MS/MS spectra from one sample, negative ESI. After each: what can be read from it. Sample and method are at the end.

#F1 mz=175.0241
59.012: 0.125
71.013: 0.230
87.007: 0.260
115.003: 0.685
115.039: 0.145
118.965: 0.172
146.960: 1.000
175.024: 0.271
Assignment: Ion formula C6H7O6-; adduct and structure open. Confidence 1.00. It comes off at 9.7 min. Collision energy 30.
Fragment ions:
  59.012: C2H3O2- (loss of C4H4O4)
  71.013: C3H3O2- (loss of C3H4O4)
  87.007: C3H3O3- (loss of C3H4O3)
  115.003: C4H3O4- (loss of C2H4O2)
  175.024: precursor

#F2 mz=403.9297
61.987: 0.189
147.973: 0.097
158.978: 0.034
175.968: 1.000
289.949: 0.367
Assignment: Likely inorganic or metal-containing ion. Confidence 0.80. It comes off at 9.9 min. Collision energy 30.

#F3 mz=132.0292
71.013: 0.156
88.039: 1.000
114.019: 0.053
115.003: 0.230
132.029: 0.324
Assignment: [M-H]- of C4H7NO4; best candidate, uncertain: Aspartic acid, NC(CC(=O)O)C(=O)O. Class: Carboxylic acids and derivatives. Confidence 0.55. It comes off at 9.7 min. Collision energy 30.
Fragment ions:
  71.013: C3H3O2- (loss of CH3NO2)
  88.039: C3H6NO2- (loss of CO2)
  114.019: C4H4NO3- (loss of H2O)
  115.003: C4H3O4- (loss of NH3)
  132.029: precursor
Possible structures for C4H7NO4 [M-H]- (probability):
  Aspartic acid, NC(CC(=O)O)C(=O)O: 0.55
  none of these: 0.45

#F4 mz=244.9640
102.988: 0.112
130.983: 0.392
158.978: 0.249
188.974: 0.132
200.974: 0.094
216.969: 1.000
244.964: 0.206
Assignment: Likely inorganic or metal-containing ion. Confidence 0.80. It comes off at 9.8 min. Collision energy 30.

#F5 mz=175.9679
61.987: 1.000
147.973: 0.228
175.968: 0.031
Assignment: Likely inorganic or metal-containing ion. Confidence 0.80. It comes off at 9.8 min. Collision energy 30.

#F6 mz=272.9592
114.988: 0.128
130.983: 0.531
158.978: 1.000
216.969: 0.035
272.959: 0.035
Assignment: Likely inorganic or metal-containing ion. Confidence 0.80. It comes off at 9.8 min. Collision energy 30.

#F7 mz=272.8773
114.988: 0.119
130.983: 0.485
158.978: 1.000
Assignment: Likely inorganic or metal-containing ion. Confidence 0.80. The spectrum may be mixed. It comes off at 9.9 min. Collision energy 30.

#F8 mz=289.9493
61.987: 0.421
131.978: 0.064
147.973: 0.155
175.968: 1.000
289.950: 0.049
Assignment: Likely inorganic or metal-containing ion. Confidence 0.80. It comes off at 9.9 min. Collision energy 30.

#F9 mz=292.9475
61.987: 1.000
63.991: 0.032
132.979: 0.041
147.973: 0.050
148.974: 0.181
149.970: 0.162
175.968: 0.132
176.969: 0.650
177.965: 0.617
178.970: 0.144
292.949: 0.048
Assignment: Likely inorganic or metal-containing ion. Confidence 0.80. It comes off at 9.9 min. Collision energy 30.

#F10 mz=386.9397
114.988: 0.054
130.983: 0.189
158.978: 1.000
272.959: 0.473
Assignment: Likely inorganic or metal-containing ion. Confidence 0.80. It comes off at 9.9 min. Collision energy 30.

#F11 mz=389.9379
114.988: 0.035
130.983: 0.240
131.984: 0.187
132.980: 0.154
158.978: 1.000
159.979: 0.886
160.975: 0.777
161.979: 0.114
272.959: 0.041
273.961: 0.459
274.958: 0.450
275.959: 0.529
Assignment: Likely inorganic or metal-containing ion. Confidence 0.80. It comes off at 9.9 min. Collision energy 30.

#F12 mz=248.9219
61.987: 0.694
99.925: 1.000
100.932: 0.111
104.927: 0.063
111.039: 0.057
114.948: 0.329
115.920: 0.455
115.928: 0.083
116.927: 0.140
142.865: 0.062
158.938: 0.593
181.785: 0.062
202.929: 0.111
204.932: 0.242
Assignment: Likely inorganic or metal-containing ion. Confidence 0.80. It comes off at 9.7 min. Collision energy 30.

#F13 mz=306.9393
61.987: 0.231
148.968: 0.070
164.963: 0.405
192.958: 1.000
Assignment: Likely inorganic or metal-containing ion. Confidence 0.80. It comes off at 9.8 min. Collision energy 30.

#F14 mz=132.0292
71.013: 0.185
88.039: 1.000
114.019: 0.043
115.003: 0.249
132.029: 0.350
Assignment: [M-H]- of C4H7NO4; best candidate, uncertain: Aspartic acid, NC(CC(=O)O)C(=O)O. Confidence 0.55. It comes off at 9.8 min. Collision energy 30.
Fragment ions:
  71.013: C3H3O2- (loss of CH3NO2)
  88.039: C3H6NO2- (loss of CO2)
  114.019: C4H4NO3- (loss of H2O)
  115.003: C4H3O4- (loss of NH3)
  132.029: precursor
Possible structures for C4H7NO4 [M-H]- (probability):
  Aspartic acid, NC(CC(=O)O)C(=O)O: 0.55
  none of these: 0.45

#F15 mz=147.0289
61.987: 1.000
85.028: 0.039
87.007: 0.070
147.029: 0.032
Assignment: Ion formula C5H7O5-; adduct and structure open. Much of the strong signal is not assigned to this ion. The spectrum may be mixed. It comes off at 9.8 min. Collision energy 30.

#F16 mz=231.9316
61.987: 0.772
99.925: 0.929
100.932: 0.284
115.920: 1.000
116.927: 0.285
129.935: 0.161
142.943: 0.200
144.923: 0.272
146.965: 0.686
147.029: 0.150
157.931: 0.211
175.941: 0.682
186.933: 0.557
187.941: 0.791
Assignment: Likely inorganic or metal-containing ion. Confidence 0.80. It comes off at 9.7 min. Collision energy 30.

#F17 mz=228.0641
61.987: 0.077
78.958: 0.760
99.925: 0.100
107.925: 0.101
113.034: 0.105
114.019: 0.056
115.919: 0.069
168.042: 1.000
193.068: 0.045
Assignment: [M+HCOO]- of C5H14NO4P, probably Phosphocholine, C[N+](C)(C)CCOP(=O)([O-])O. Confidence 0.86. It comes off at 9.8 min. Collision energy 30.
Fragment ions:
  78.958: O3P- metaphosphate
  114.019: C4H4NO3- (loss of C2H11O3P)
  168.042: C4H11NO4P- (loss of C2H4O2)
Possible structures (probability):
  Phosphocholine, C[N+](C)(C)CCOP(=O)([O-])O as [M+HCOO]-: 0.86
  Demanyl phosphate, CN(C)CCOP(=O)(O)O as [M+CH3COO]-: 0.03
  none of these: 0.11

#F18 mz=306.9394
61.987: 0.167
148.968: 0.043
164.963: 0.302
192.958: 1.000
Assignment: Likely inorganic or metal-containing ion. Confidence 0.80. It comes off at 9.9 min. Collision energy 30.

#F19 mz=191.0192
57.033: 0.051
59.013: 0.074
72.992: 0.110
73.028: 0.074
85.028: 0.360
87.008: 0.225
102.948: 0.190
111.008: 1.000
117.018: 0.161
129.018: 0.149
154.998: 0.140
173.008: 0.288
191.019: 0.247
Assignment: Likely Citric acid, O=C(O)CC(O)(CC(=O)O)C(=O)O or a close isomer (C6H8O7, [M-H]-). Confidence 0.79. It comes off at 9.7 min. Collision energy 30.
Fragment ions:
  57.033: C3H5O- (loss of C3H2O6)
  59.013: C2H3O2- (loss of C4H4O5)
  72.992: C2HO3- (loss of C4H6O4)
  73.028: C3H5O2- (loss of C3H2O5)
  85.028: C4H5O2- (loss of C2H2O5)
  87.008: C3H3O3- (loss of C3H4O4)
  111.008: C5H3O3- (loss of CH4O4)
  117.018: C4H5O4- (loss of C2H2O3)
  129.018: C5H5O4- (loss of CH2O3)
  173.008: C6H5O6- (loss of H2O)
  191.019: precursor
Possible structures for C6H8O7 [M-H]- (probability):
  Citric acid, O=C(O)CC(O)(CC(=O)O)C(=O)O: 0.45
  none of these: 0.55

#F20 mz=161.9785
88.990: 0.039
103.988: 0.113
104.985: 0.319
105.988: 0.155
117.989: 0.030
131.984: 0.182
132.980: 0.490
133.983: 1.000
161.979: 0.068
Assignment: Likely inorganic or metal-containing ion. Confidence 0.80. It comes off at 9.9 min. Collision energy 30.

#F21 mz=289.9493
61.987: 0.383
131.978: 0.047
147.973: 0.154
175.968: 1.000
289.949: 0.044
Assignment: Likely inorganic or metal-containing ion. Confidence 0.80. It comes off at 9.8 min. Collision energy 30.

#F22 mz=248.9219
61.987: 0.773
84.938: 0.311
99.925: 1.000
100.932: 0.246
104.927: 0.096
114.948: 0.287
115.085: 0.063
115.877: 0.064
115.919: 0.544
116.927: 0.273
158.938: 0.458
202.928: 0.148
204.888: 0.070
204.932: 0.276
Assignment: Likely inorganic or metal-containing ion. Confidence 0.80. It comes off at 9.7 min. Collision energy 30.

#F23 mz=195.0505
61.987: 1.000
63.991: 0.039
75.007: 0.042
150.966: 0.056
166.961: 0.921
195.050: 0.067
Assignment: Ion formula C6H11O7-; adduct and structure open. A better scan would help confirm this. Much of the strong signal is not assigned to this ion. The spectrum may be mixed. It comes off at 9.8 min. Collision energy 30.

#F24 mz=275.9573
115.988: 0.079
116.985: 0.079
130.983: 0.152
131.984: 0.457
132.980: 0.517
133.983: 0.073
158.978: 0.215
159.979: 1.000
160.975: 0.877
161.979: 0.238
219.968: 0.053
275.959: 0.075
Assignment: Likely inorganic or metal-containing ion. Confidence 0.80. It comes off at 9.9 min. Collision energy 30.

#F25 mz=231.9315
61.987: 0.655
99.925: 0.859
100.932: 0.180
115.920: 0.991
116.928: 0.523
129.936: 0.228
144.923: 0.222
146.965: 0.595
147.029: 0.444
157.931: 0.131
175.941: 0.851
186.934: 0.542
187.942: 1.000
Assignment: Likely inorganic or metal-containing ion. Confidence 0.80. It comes off at 9.7 min. Collision energy 30.

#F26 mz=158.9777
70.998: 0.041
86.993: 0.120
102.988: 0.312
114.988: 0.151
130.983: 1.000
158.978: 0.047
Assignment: Likely magnesium adduct ion: MgC3H3O6-. Confidence 0.86. It comes off at 9.8 min. Collision energy 30.

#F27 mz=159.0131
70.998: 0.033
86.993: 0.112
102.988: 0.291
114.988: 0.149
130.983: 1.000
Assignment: Likely magnesium adduct ion: MgC4H7O5-. Confidence 0.65. The spectrum may be mixed. It comes off at 9.9 min. Collision energy 30.

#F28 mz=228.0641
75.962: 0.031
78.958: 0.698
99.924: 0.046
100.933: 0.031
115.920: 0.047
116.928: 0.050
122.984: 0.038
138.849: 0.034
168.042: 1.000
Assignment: [M+HCOO]- of C5H14NO4P, probably Phosphocholine, C[N+](C)(C)CCOP(=O)([O-])O. Confidence 0.88. It comes off at 9.7 min. Collision energy 30.
Fragment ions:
  78.958: O3P- metaphosphate
  168.042: C4H11NO4P- (loss of C2H4O2)
Possible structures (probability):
  Phosphocholine, C[N+](C)(C)CCOP(=O)([O-])O as [M+HCOO]-: 0.88
  Demanyl phosphate, CN(C)CCOP(=O)(O)O as [M+CH3COO]-: 0.03
  none of these: 0.09

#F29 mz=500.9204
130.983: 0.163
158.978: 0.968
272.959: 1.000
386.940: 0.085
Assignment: Likely inorganic or metal-containing ion. Confidence 0.80. It comes off at 9.8 min. Collision energy 30.

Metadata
Species: Arabidopsis thaliana
Acquired on: Thermo Q Exactive HF hybrid Orbitrap
Sample: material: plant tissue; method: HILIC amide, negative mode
Study: Arabidopsis Nit1 knockout metabolomics
Repository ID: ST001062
